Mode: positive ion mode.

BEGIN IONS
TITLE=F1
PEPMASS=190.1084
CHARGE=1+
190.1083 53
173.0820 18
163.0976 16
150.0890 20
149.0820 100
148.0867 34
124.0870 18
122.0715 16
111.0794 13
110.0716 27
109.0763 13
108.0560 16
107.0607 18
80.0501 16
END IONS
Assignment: The ion is C9H12N5+. This scan alone may not settle the call. It comes off at 643 s.
Peaks:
- m/z 80.0501 C5H6N+
- m/z 107.0607 C6H7N2+
- m/z 108.0560 C5H6N3+
- m/z 109.0763 C6H9N2+
- m/z 110.0716 C5H8N3+
- m/z 122.0715 C6H8N3+
- m/z 124.0870 C6H10N3+
- m/z 148.0867 C8H10N3+
- m/z 149.0820 C7H9N4+
- m/z 163.0976 C8H11N4+
- m/z 173.0820 C9H9N4+
- m/z 190.1083 C9H12N5+ precursor

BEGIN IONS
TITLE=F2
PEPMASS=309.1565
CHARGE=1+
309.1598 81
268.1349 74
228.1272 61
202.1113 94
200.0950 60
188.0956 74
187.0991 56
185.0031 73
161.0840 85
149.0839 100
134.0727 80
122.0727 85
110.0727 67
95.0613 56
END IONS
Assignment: Low-mass fragments fit 95.0613 C5H7N2+. It comes off at 625 s.

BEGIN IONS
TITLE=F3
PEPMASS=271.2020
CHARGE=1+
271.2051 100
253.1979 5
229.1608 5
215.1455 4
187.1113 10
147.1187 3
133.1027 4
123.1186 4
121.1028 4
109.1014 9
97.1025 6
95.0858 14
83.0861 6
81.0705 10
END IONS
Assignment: Low-mass fragments fit 109.1014 C8H13+, 95.0858 C7H11+, 83.0861 C6H11+, 81.0705 C6H9+. It comes off at 427 s.

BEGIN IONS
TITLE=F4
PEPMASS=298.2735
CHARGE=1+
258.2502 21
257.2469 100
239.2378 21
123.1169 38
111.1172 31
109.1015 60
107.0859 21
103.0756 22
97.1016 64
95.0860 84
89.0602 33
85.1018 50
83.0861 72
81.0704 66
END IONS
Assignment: The ion is C18H36NO2+. It comes off at 495 s.
Peaks:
- m/z 81.0704 C6H9+
- m/z 83.0861 C6H11+
- m/z 85.1018 C6H13+
- m/z 95.0860 C7H11+
- m/z 97.1016 C7H13+
- m/z 103.0756 C5H11O2+
- m/z 107.0859 C8H11+
- m/z 109.1015 C8H13+
- m/z 111.1172 C8H15+
- m/z 123.1169 C9H15+
- m/z 239.2378 C16H31O+

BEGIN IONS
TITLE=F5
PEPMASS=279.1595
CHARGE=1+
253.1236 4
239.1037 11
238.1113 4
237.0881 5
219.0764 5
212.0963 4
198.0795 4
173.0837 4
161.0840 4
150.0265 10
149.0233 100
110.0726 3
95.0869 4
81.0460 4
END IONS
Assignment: Ranked ion formulas (unconfirmed): C16H23O4+ (31% of fragment height). It comes off at 619 s.

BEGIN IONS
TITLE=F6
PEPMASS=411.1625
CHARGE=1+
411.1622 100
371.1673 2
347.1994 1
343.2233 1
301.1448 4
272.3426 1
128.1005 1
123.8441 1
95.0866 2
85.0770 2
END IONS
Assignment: Tentative composition C18H28NaO9+. Another ion of the same compound would help confirm this. It comes off at 518 s.

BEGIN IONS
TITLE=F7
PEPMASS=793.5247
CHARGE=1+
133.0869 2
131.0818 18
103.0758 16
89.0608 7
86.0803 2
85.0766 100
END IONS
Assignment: Low-mass fragments fit 131.0818 C5H11N2O2+, 103.0758 C5H11O2+, 89.0608 C4H9O2+, 85.0766 C4H9N2+. It comes off at 592 s.

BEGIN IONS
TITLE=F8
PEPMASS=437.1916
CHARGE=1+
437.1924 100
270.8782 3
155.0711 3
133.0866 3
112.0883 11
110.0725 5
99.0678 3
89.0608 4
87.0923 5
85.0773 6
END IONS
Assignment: Low-mass fragments fit 155.0711 C8H11O3+, 133.0866 C6H13O3+, 89.0608 C4H9O2+, 87.0923 C4H11N2+. It comes off at 596 s.

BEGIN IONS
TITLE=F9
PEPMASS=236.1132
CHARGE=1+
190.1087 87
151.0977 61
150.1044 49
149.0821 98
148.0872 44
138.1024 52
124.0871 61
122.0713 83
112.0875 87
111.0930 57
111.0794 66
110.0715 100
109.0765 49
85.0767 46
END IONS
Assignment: Losses from the precursor: CH2O2 to 190.1087. Low-mass fragments fit 148.0872 C8H10N3+, 138.1024 C7H12N3+, 124.0871 C6H10N3+, 122.0713 C6H8N3+, 112.0875 C5H10N3+, 111.0930 C6H11N2+, 110.0715 C5H8N3+, 109.0765 C6H9N2+, 85.0767 C4H9N2+. Ranked ion formulas (unconfirmed): C10H14N5O2+ (83% of fragment height). It comes off at 598 s.

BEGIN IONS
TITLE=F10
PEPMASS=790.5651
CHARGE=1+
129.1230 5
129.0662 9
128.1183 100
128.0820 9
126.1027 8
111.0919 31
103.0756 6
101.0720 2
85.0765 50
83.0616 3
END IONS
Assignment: Low-mass fragments fit 129.0662 C5H9N2O2+, 128.1183 C6H14N3+, 128.0820 C5H10N3O+, 126.1027 C6H12N3+, 111.0919 C6H11N2+, 85.0765 C4H9N2+. It comes off at 574 s.

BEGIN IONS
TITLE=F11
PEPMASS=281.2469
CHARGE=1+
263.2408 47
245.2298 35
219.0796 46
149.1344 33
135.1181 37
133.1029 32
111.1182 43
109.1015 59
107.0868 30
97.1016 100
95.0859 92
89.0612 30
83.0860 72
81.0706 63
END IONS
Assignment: The ion is C18H33O2+. Class: Fatty Acyls. It comes off at 391 s.
Peaks:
- m/z 81.0706 C6H9+
- m/z 83.0860 C6H11+
- m/z 95.0859 C7H11+
- m/z 97.1016 C7H13+
- m/z 107.0868 C8H11+
- m/z 109.1015 C8H13+
- m/z 111.1182 C8H15+
- m/z 135.1181 C10H15+

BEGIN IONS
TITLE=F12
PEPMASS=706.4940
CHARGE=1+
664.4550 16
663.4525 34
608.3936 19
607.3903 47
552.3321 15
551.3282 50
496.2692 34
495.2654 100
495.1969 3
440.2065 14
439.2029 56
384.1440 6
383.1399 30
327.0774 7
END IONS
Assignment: Ranked ion formulas (unconfirmed): C46H64N3O3+ (62% of fragment height). It comes off at 578 s.

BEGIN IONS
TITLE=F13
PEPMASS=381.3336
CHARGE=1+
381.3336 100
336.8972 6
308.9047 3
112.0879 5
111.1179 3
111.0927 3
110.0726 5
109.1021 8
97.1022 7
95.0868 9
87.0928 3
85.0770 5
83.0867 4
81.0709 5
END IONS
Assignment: Low-mass fragments fit 111.1179 C8H15+, 111.0927 C6H11N2+, 109.1021 C8H13+, 97.1022 C7H13+, 87.0928 C4H11N2+, 85.0770 C4H9N2+, 83.0867 C6H11+, 81.0709 C6H9+. It comes off at 570 s.

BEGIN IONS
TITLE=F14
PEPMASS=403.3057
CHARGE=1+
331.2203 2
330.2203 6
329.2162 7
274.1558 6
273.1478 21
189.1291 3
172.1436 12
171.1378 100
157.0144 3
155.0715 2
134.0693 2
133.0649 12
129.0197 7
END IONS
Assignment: Tentatively Span 40, CCCCCCCCCCCCCCCC(=O)OCC(O)C1OCC(O)C1O or a related isomer (C22H42O6, [M+H]+). Another ion of the same compound would help confirm this. It comes off at 478 s.
Peaks:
- m/z 129.0197 C5H5O4+
- m/z 133.0649 C9H9O+
- m/z 171.1378 C10H19O2+

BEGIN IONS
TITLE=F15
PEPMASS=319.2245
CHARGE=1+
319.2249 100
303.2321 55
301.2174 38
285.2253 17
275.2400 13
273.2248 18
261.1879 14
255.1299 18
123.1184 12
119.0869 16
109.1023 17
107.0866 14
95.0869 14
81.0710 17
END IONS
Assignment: Low-mass fragments fit 109.1023 C8H13+, 107.0866 C8H11+, 81.0710 C6H9+. It comes off at 408 s.

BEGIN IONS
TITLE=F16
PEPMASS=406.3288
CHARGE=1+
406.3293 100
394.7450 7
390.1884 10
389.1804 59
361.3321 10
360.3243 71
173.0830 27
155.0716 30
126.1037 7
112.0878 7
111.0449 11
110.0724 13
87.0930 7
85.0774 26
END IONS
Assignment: Losses from the precursor: CH2O2 to 360.3243. Low-mass fragments fit 155.0716 C8H11O3+, 111.0449 C6H7O2+. It comes off at 607 s.

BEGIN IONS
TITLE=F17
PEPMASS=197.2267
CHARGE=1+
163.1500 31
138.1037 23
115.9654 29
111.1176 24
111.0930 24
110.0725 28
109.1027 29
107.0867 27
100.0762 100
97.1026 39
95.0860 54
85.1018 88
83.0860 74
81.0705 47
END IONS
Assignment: Tentative composition C14H29+. It comes off at 470 s.

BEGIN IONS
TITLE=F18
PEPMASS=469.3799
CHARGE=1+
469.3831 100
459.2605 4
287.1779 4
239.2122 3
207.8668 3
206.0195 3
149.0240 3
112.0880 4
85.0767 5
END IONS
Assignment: Tentative composition C26H55NaO3P+. This scan alone may not settle the call. It comes off at 630 s.

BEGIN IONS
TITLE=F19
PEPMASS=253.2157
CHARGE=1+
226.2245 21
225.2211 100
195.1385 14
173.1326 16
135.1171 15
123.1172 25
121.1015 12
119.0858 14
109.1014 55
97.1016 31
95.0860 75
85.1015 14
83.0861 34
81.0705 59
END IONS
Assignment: The ion is C16H29O2+. Class: Fatty Acyls. It comes off at 409 s.
Peaks:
- m/z 81.0705 C6H9+
- m/z 83.0861 C6H11+
- m/z 85.1015 C6H13+
- m/z 95.0860 C7H11+
- m/z 97.1016 C7H13+
- m/z 109.1014 C8H13+
- m/z 119.0858 C9H11+
- m/z 121.1015 C9H13+
- m/z 123.1172 C9H15+
- m/z 135.1171 C10H15+
- m/z 173.1326 C13H17+
- m/z 195.1385 C12H19O2+

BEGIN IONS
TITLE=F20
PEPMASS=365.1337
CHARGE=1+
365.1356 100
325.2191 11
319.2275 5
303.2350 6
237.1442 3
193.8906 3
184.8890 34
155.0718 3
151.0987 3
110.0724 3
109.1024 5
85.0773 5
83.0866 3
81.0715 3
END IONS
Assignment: Low-mass fragments fit 155.0718 C8H11O3+, 109.1024 C8H13+, 85.0773 C4H9N2+, 83.0866 C6H11+. It comes off at 547 s.

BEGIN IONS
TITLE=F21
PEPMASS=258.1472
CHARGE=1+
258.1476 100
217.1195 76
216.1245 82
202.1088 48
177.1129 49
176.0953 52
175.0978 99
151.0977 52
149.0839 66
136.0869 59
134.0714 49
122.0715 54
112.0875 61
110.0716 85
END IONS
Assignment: Tentative composition C12H16N7+. Another ion of the same compound would help confirm this. It comes off at 645 s.
Peaks:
- m/z 110.0716 C5H8N3+
- m/z 112.0875 C5H10N3+
- m/z 122.0715 C6H8N3+
- m/z 134.0714 C7H8N3+
- m/z 136.0869 C7H10N3+
- m/z 151.0977 C7H11N4+
- m/z 175.0978 C9H11N4+
- m/z 202.1088 C10H12N5+
- m/z 216.1245 C11H14N5+
- m/z 217.1195 C10H13N6+
- m/z 258.1476 C12H16N7+ precursor

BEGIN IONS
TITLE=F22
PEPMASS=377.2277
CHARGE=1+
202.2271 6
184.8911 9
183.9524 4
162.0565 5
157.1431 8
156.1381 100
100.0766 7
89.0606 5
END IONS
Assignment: Low-mass fragments fit 100.0766 C5H10NO+, 89.0606 C4H9O2+. It comes off at 489 s.

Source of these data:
Source: Homo sapiens
MS platform: Q Exactive
Study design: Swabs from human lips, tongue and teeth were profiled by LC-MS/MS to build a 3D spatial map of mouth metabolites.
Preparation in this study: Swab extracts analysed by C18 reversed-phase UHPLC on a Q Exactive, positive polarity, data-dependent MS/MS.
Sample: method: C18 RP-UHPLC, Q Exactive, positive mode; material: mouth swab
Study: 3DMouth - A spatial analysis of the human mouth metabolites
Tags: Human, Swab, Mouth, Teeth
Repository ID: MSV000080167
